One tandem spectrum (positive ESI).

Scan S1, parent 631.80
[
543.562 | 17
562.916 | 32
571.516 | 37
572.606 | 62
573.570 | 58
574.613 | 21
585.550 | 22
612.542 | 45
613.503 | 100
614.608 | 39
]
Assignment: Reads as inorganic or metal-containing ion.

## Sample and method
Acquired on: LTQ FT
Sample: run type: blank; method: nanoDESI, m/z 500-2000
Title: mouse embryo tissue section nanoDESI data dependent collection
